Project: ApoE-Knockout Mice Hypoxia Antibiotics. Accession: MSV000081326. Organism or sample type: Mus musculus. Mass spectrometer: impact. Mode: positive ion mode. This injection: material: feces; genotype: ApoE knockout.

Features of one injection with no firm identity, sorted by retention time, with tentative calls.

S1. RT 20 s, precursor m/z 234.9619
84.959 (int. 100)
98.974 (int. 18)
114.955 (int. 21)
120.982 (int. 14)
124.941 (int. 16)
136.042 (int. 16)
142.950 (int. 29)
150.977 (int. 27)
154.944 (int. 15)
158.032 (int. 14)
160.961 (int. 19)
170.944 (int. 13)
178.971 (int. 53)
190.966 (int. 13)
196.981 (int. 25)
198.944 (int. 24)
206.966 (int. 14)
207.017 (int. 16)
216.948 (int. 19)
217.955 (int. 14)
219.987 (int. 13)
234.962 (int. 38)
Likely inorganic or metal-containing ion. Confidence 0.65.

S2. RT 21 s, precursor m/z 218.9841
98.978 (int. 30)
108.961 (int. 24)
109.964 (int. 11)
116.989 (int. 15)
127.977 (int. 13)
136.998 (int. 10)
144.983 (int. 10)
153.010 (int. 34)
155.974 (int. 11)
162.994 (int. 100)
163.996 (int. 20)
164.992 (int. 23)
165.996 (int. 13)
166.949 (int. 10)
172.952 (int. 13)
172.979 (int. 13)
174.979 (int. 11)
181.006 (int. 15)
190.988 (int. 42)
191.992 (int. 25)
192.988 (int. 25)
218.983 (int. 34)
Tentative composition C11H4ClO3+. Some main peaks are unassigned, so the spectrum may be mixed.

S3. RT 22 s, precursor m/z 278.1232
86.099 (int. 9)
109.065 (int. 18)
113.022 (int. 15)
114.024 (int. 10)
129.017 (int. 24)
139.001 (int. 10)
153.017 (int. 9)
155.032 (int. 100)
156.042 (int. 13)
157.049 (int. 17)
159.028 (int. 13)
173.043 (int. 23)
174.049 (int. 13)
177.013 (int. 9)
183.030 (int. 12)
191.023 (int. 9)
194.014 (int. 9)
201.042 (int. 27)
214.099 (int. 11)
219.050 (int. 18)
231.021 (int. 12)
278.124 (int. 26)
Tentative composition C11H20NO7+. A better scan would help confirm this. Some main peaks are unassigned, so the spectrum may be mixed.

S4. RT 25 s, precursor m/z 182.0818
77.025 (int. 10)
91.019 (int. 9)
91.054 (int. 100) "C7H7+ loss of C2H5NO3"
92.058 (int. 10)
94.956 (int. 9)
95.049 (int. 51) "C6H7O+ loss of C3H5NO2"
97.970 (int. 9)
104.104 (int. 9)
107.049 (int. 52) "C7H7O+ loss of C2H5NO2"
116.996 (int. 9)
117.931 (int. 13)
118.065 (int. 23) "C8H8N+ loss of CH2O2 + H2O"
119.050 (int. 36) "C8H7O+ loss of CH5NO2"
120.058 (int. 10)
121.065 (int. 13) "C8H9O+ loss of CH3NO2"
123.044 (int. 31) "C7H7O2+ loss of C2H5NO"
123.081 (int. 9) "C8H11O+ loss of CHNO2"
136.075 (int. 39) "C8H10NO+ loss of CH2O2"
137.077 (int. 13)
147.967 (int. 10)
148.959 (int. 9)
150.978 (int. 10)
Ion C9H12NO3+, likely [M+H]+ of C9H11NO3; structure open. Confidence 0.74.
Chance of each structure for C9H11NO3 [M+H]+: Tyrosine, NC(Cc1ccc(O)cc1)C(=O)O, p=0.30 | 3-Hydroxyphenylalanine, NC(Cc1cccc(O)c1)C(=O)O, p=0.05 | o-Tyrosine, NC(Cc1ccccc1O)C(=O)O, p=0.03 | other, p=0.62

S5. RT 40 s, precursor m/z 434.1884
112.113 (int. 14) "C7H14N+"
127.087 (int. 30) "C6H11N2O+"
159.056 (int. 19) "C9H7N2O+"
169.065 (int. 12)
169.098 (int. 97) "C8H13N2O2+"
183.114 (int. 15)
201.070 (int. 100)
215.138 (int. 12) "C10H19N2O3+"
235.059 (int. 24) "C10H9N3O4+•"
240.169 (int. 15)
249.071 (int. 12)
257.196 (int. 14) "C12H25N4O2+"
266.102 (int. 17) "C14H20NS2+"
272.141 (int. 15)
289.168 (int. 26) "C15H21N4O2+"
323.157 (int. 26) "C12H27N4O2S2+"
374.164 (int. 20)
389.154 (int. 12) "C15H27N5O3S2+•"
392.175 (int. 21)
416.181 (int. 21) "C17H30N5O3S2+ loss of H2O"
418.177 (int. 14)
434.188 (int. 78) "C17H32N5O4S2+ precursor"
Ion C17H32N5O4S2+, likely [M+H]+ of C17H31N5O4S2; structure open. A better scan would help confirm this. Confidence 0.79.

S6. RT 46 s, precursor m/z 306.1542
85.029 (int. 11) "C4H5O2+"
86.096 (int. 10) "C5H12N+"
99.009 (int. 10)
107.051 (int. 16)
107.077 (int. 11)
111.009 (int. 12)
111.044 (int. 42) "C6H7O2+"
113.023 (int. 21) "C5H5O3+"
115.027 (int. 12)
139.003 (int. 33)
139.039 (int. 15) "C7H7O3+"
155.035 (int. 96) "C7H7O4+"
156.040 (int. 24)
157.012 (int. 20) "C6H5O5+"
157.047 (int. 18)
168.078 (int. 13) "C9H12O3+•"
170.064 (int. 20)
183.029 (int. 89)
184.036 (int. 14)
188.076 (int. 14)
229.070 (int. 100) "C10H13O6+ loss of C3H11NO"
306.156 (int. 11) "C13H24NO7+ precursor"
Tentative composition C13H24NO7+. Confidence 0.56.

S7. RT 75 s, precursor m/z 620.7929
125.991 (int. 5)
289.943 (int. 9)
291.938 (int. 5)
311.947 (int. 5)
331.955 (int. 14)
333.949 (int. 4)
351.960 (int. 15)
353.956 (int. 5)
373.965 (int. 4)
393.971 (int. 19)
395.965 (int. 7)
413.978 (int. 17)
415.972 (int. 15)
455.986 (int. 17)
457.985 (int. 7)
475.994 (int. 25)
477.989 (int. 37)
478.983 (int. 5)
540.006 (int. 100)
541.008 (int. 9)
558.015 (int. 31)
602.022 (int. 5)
Likely inorganic or metal-containing ion. Confidence 0.80.

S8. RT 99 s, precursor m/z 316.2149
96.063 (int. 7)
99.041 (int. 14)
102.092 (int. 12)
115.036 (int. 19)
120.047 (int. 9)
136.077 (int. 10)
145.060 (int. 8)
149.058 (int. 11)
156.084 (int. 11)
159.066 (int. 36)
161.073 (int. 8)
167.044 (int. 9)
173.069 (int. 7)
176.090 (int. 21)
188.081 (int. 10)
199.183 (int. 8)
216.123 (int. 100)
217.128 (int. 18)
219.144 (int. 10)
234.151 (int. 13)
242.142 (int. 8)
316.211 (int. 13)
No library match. Formula: undetermined. Low-mass fragments fit 102.092 C5H12NO+.
